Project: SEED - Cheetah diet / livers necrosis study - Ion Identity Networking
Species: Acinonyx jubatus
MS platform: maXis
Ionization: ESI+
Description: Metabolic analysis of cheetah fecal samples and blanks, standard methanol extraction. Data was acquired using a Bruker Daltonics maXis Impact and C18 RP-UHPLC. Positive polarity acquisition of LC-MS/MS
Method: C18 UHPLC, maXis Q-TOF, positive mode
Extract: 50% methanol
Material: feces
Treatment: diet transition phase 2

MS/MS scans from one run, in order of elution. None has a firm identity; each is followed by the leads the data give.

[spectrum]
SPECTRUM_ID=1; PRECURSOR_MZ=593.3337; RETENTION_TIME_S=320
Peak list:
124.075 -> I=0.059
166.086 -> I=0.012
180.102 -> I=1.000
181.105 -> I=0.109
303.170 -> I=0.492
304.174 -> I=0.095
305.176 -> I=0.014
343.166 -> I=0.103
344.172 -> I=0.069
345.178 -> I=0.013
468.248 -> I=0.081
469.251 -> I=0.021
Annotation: [M+H]+ of C33H44N4O6; best candidate, uncertain: Urobilinogen, CCC1=C(C)C(Cc2[nH]c(Cc3[nH]c(CC4NC(=O)C(C)=C4CC)c(C)c3CCC(=O)O)c(CCC(=O)O)c2C)NC1=O. Likely class: Tetrapyrroles and derivatives. (p = 0.65).
Fragment ions: 124.075 = C7H10NO+; 180.102 = C10H14NO2+; 303.170 = C17H23N2O3+; 343.166 = C19H23N2O4+; 468.248 = C26H34N3O5+
Ranked candidates for C33H44N4O6 [M+H]+: Urobilinogen, CCC1=C(C)C(Cc2[nH]c(Cc3[nH]c(CC4NC(=O)C(C)=C4CC)c(C)c3CCC(=O)O)c(CCC(=O)O)c2C)NC1=O (0.65); CCC1=C(C)C(Cc2[nH]c(Cc3[nH]c(CC4NC(=O)C(CC)=C4C)c(C)c3CCC(=O)O)c(CCC(=O)O)c2C)NC1=O (0.06); other (0.29)

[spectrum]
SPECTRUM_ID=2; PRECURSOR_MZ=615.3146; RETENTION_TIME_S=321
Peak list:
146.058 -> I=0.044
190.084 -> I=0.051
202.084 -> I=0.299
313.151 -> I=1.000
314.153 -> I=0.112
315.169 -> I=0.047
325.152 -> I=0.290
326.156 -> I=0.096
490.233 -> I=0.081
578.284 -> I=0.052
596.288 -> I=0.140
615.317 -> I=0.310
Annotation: Likely Urobilinogen, CCC1=C(C)C(Cc2[nH]c(Cc3[nH]c(CC4NC(=O)C(C)=C4CC)c(C)c3CCC(=O)O)c(CCC(=O)O)c2C)NC1=O (C33H44N4O6, [M+Na]+). Likely class: Tetrapyrroles and derivatives. (p = 0.72).
Fragment ions: 146.058 = C7H9NNaO+; 190.084 = C9H13NNaO2+; 202.084 = C10H13NNaO2+; 315.169 = C18H23N2O3+; 325.152 = C17H22N2NaO3+; 615.317 = C33H44N4NaO6+ precursor
Ranked candidates for C33H44N4O6 [M+Na]+: Urobilinogen, CCC1=C(C)C(Cc2[nH]c(Cc3[nH]c(CC4NC(=O)C(C)=C4CC)c(C)c3CCC(=O)O)c(CCC(=O)O)c2C)NC1=O (0.72); CCC1=C(C)C(Cc2[nH]c(Cc3[nH]c(CC4NC(=O)C(CC)=C4C)c(C)c3CCC(=O)O)c(CCC(=O)O)c2C)NC1=O (0.08); other (0.20)

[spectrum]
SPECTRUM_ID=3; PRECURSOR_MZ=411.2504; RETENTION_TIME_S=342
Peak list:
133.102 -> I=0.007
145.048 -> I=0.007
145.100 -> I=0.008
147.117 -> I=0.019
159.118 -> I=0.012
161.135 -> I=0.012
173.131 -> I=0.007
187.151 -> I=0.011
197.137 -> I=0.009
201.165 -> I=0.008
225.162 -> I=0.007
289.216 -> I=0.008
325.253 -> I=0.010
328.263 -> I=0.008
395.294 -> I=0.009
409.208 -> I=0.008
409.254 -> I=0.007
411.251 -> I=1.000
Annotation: Best ion formula, uncertain: C24H36NaO4+.

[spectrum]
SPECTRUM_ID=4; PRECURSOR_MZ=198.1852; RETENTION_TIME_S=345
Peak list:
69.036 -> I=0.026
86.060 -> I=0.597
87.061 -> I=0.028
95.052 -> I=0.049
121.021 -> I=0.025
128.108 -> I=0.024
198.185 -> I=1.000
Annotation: Likely formula C12H23NO ([M+H]+, ion C12H24NO+). This scan alone may not settle the call. (p = 0.80).
Fragment ions: 86.060 = C4H8NO+; 198.185 = C12H24NO+ precursor
Ranked candidates for C12H23NO [M+H]+: N-Octyl-2-pyrrolidone, CCCCCCCCN1CCCC1=O (0.15); Azacyclotridecan-2-one, O=C1CCCCCCCCCCCN1 (0.04); other (0.81)

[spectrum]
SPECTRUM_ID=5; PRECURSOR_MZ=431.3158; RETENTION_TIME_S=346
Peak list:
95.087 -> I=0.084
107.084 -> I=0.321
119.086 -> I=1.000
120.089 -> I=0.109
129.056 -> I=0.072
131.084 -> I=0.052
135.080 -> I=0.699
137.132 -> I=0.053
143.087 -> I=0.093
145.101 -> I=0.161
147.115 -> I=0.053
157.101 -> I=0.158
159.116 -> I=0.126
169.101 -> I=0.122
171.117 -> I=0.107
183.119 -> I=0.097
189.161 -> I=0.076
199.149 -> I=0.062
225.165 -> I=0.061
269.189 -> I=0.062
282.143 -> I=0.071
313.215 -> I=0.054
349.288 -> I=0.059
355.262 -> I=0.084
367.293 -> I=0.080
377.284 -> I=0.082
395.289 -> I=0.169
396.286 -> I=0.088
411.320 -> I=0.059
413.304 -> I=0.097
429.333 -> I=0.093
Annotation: Likely formula C27H42O4 ([M+H]+, ion C27H43O4+). (p = 0.79).
Fragment ions: 107.084 = C8H11+; 119.086 = C9H11+; 135.080 = C9H11O+; 137.132 = C10H17+; 145.101 = C11H13+; 157.101 = C12H13+; 159.116 = C12H15+; 169.101 = C13H13+; 171.117 = C13H15+; 269.189 = C19H25O+; 313.215 = C21H29O2+; 349.288 = C26H37+ (CH6O4 lost); 355.262 = C24H35O2+ (C3H8O2 lost); 377.284 = C27H37O+ (3 H2O lost); 413.304 = C27H41O3+ (H2O lost)

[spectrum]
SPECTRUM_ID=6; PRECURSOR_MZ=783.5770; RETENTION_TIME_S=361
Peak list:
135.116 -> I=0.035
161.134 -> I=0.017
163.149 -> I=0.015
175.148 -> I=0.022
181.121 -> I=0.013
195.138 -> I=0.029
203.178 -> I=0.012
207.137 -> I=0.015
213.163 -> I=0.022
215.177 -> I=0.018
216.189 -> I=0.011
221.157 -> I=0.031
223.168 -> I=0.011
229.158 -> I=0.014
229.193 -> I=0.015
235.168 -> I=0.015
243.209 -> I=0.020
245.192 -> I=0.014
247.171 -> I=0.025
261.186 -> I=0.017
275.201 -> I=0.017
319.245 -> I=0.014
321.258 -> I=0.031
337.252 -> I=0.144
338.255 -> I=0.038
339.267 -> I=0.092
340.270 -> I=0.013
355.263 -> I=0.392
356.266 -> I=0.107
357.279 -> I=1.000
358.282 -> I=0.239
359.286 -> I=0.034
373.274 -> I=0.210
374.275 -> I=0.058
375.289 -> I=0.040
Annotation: [M+H]+ of C48H78O8; a weak lead is CC(CCC(=O)O)C1CCC2C3C(O)CC4CC(OC(=O)CCC(C)C5CCC6C7C(O)CC8CC(O)CCC8(C)C7CC(O)C56C)CCC4(C)C3CCC12C or something close to it. (p = 0.52).
Fragment ions: 337.252 = C24H33O+; 339.267 = C24H35O+; 355.263 = C24H35O2+; 357.279 = C24H37O2+; 373.274 = C24H37O3+
Ranked candidates for C48H78O8 [M+H]+: CC(CCC(=O)O)C1CCC2C3C(O)CC4CC(OC(=O)CCC(C)C5CCC6C7C(O)CC8CC(O)CCC8(C)C7CC(O)C56C)CCC4(C)C3CCC12C (0.38); CC(CCC(=O)OC1CCC2(C)C(C1)CC(O)C1C2CC(O)C2(C)C(C(C)CCC(=O)O)CCC12)C1CCC2C3CCC4CC(O)CCC4(C)C3CC(O)C12C (0.10); CC(CCC(=O)OC1CCC2(C)C(C1)CC(O)C1C2CC(O)C2(C)C(C(C)CCC(=O)O)CCC12)C1CCC2C3C(O)CC4CC(O)CCC4(C)C3CCC12C (0.07); other (0.45)

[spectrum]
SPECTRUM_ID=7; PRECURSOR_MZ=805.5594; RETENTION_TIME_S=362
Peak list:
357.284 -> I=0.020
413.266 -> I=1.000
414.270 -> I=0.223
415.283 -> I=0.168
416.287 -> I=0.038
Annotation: [M+Na]+ of C48H78O8; a weak lead is CC(CCC(=O)O)C1CCC2C3C(O)CC4CC(OC(=O)CCC(C)C5CCC6C7C(O)CC8CC(O)CCC8(C)C7CC(O)C56C)CCC4(C)C3CCC12C or something close to it. Another ion of the same compound would help confirm this. (p = 0.51)

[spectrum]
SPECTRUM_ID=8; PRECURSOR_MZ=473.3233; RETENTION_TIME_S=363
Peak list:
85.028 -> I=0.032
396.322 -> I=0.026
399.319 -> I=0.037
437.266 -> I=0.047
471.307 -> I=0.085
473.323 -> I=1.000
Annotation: Best ion formula, uncertain: C27H46NaO5+. This scan alone may not settle the call.

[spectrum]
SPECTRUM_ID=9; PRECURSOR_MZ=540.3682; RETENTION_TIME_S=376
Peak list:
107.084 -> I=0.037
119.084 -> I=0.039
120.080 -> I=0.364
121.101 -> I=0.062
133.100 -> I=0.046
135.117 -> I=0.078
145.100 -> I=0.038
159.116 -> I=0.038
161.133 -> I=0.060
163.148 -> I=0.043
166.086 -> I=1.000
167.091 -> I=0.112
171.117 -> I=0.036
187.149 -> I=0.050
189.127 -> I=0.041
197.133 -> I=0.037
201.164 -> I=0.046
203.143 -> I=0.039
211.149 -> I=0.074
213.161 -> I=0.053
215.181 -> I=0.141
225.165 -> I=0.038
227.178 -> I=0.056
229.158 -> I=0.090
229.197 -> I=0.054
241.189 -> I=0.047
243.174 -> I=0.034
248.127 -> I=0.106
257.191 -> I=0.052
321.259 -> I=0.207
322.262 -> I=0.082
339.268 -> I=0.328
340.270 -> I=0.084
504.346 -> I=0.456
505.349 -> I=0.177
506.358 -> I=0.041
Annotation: Likely Phe-DCA, CC(CCC(=O)NC(Cc1ccccc1)C(=O)O)C1CCC2C3CCC4CC(O)CCC4(C)C3CC(O)C12C (C33H49NO5, [M+H]+). (p = 0.73).
Fragment ions: 120.080 = C8H10N+ phenylalanine immonium; 121.101 = C9H13+; 133.100 = C10H13+; 135.117 = C10H15+; 161.133 = C12H17+; 163.148 = C12H19+; 166.086 = C9H12NO2+ (piece *NC(Cc1ccccc1)C(=O)O); 189.127 = C13H17O+; 201.164 = C15H21+; 211.149 = C16H19+; 227.178 = C17H23+; 229.158 = C16H21O+; 248.127 = C14H18NO3+ (piece *C(C)CCC(=O)NC(Cc1ccccc1)C(=O)O); 257.191 = C18H25O+; 339.268 = C24H35O+; 504.346 = C33H46NO3+ (2 H2O lost)
Ranked candidates for C33H49NO5 [M+H]+: Phe-DCA, CC(CCC(=O)NC(Cc1ccccc1)C(=O)O)C1CCC2C3CCC4CC(O)CCC4(C)C3CC(O)C12C (0.73); Phenylalanine conjugated chenodeoxycholic acid, CC(CCC(=O)NC(Cc1ccccc1)C(=O)O)C1CCC2C3C(O)CC4CC(O)CCC4(C)C3CCC12C (0.04); other (0.23)

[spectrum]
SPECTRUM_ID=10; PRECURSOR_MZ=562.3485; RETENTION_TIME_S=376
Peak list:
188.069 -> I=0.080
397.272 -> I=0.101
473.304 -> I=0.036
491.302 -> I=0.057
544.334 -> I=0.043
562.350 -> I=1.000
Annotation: Likely Phe-DCA, CC(CCC(=O)NC(Cc1ccccc1)C(=O)O)C1CCC2C3CCC4CC(O)CCC4(C)C3CC(O)C12C or a close isomer (C33H49NO5, [M+Na]+). Likely class: Steroids and steroid derivatives. (p = 0.90).
Fragment ions: 188.069 = C9H11NNaO2+; 473.304 = C32H41O3+ (CH8NNaO2 lost); 562.350 = C33H49NNaO5+ precursor
Ranked candidates for C33H49NO5 [M+Na]+: Phe-DCA, CC(CCC(=O)NC(Cc1ccccc1)C(=O)O)C1CCC2C3CCC4CC(O)CCC4(C)C3CC(O)C12C (0.21); Phenylalanine conjugated chenodeoxycholic acid, CC(CCC(=O)NC(Cc1ccccc1)C(=O)O)C1CCC2C3C(O)CC4CC(O)CCC4(C)C3CCC12C (0.06); CC(CCC(=O)NC(Cc1ccccc1)C(=O)O)C1CCC2C3C(O)CC4CCCCC4(C)C3CC(O)C12C (in silico) (0.05); other (0.68)

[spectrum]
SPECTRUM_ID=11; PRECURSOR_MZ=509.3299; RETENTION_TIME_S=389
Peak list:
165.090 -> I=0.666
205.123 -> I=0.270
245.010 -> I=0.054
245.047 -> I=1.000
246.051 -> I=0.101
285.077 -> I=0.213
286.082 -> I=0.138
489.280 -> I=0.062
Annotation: Likely formula C29H48O5S ([M+H]+, ion C29H49O5S+). (p = 0.88).
Fragment ions: 165.090 = C10H13O2+; 205.123 = C13H17O2+; 245.047 = C10H13O5S+; 285.077 = C13H17O5S+
Ranked candidates for C29H48O5S [M+H]+: Cc1c(C)c2c(c(C)c1OS(=O)(=O)O)CCC(C)(C=CCC(C)CCCC(C)CCCC(C)C)O2 (in silico) (0.10); other (0.90)

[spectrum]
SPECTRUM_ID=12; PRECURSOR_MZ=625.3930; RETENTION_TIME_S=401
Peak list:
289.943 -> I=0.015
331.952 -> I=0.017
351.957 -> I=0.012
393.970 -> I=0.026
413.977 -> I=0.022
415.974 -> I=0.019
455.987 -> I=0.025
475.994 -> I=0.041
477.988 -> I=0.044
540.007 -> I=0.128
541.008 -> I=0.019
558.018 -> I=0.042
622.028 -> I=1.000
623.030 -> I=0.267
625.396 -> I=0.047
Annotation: Best ion formula, uncertain: C34H57O10+. This spectrum alone may not be enough to confirm it. Some main peaks are unassigned, so the spectrum may be mixed.

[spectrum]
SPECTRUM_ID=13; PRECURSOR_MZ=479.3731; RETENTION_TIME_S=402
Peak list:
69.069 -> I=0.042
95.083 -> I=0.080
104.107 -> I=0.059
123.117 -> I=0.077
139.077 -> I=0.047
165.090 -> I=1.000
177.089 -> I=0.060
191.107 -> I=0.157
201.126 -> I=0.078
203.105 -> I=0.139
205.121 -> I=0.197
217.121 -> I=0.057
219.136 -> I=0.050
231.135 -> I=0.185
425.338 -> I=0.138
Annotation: Likely formula C29H50O5 ([M+H]+, ion C29H51O5+). Likely class: Prenol lipids. This scan alone may not settle the call. (p = 0.91).
Fragment ions: 69.069 = C5H9+; 123.117 = C9H15+; 165.090 = C10H13O2+; 191.107 = C12H15O2+; 217.121 = C14H17O2+
Ranked candidates for C29H50O5 [M+H]+: Cc1c(C)c2c(c(C)c1O)CCC(C)(CCCC(C)CCCC(C)(O)CCC(O)C(C)(C)O)O2 (0.41); Cc1c(C)c2c(c(C)c1O)CCC(C)(CCCC(CO)CCCC(CO)CCCC(C)CO)O2 (0.08); CCC(O)C(O)CCC(C)(O)CCCC(C)CCCC1(C)CCc2c(C)c(O)c(C)c(C)c2O1 (0.06); other (0.45)

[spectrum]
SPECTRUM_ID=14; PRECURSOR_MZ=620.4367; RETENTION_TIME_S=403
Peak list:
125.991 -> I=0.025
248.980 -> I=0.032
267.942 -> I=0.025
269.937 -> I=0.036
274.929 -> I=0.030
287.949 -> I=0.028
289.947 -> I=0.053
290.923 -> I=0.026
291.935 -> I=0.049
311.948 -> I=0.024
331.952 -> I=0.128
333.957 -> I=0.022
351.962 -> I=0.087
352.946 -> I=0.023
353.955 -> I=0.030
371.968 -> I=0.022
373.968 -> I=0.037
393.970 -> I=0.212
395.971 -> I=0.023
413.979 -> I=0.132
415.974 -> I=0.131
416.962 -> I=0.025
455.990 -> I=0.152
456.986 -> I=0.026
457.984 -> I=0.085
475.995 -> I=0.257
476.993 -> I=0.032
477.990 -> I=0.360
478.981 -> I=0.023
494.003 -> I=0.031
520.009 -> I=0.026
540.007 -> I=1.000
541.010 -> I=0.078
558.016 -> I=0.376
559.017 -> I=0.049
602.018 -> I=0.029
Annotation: Best ion formula, uncertain: C32H62NO10+. This spectrum alone may not be enough to confirm it. Some main peaks are unassigned, so the spectrum may be mixed.

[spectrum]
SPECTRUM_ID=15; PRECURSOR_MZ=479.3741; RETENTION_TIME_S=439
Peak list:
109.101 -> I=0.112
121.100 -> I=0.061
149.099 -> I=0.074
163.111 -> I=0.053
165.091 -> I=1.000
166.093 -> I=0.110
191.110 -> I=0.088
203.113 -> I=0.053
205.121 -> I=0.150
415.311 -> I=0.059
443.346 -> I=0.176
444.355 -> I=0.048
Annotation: [M+H]+ of C29H50O5; a weak lead is Cc1c(C)c2c(c(C)c1O)CCC(C)(CCCC(C)CCCC(C)(O)CCC(O)C(C)(C)O)O2 or something close to it. Likely class: Prenol lipids. This scan alone may not settle the call. (p = 0.51).
Fragment ions: 109.101 = C8H13+; 121.100 = C9H13+; 163.111 = C11H15O+; 165.091 = C10H13O2+; 205.121 = C13H17O2+
Ranked candidates for C29H50O5 [M+H]+: Cc1c(C)c2c(c(C)c1O)CCC(C)(CCCC(C)CCCC(C)(O)CCC(O)C(C)(C)O)O2 (0.37); Cc1c(C)c2c(c(C)c1O)CCC(C)(CCCC(CO)CCCC(CO)CCCC(C)CO)O2 (0.07); CCC(O)C(O)CCC(C)(O)CCCC(C)CCCC1(C)CCc2c(C)c(O)c(C)c(C)c2O1 (0.05); other (0.51)

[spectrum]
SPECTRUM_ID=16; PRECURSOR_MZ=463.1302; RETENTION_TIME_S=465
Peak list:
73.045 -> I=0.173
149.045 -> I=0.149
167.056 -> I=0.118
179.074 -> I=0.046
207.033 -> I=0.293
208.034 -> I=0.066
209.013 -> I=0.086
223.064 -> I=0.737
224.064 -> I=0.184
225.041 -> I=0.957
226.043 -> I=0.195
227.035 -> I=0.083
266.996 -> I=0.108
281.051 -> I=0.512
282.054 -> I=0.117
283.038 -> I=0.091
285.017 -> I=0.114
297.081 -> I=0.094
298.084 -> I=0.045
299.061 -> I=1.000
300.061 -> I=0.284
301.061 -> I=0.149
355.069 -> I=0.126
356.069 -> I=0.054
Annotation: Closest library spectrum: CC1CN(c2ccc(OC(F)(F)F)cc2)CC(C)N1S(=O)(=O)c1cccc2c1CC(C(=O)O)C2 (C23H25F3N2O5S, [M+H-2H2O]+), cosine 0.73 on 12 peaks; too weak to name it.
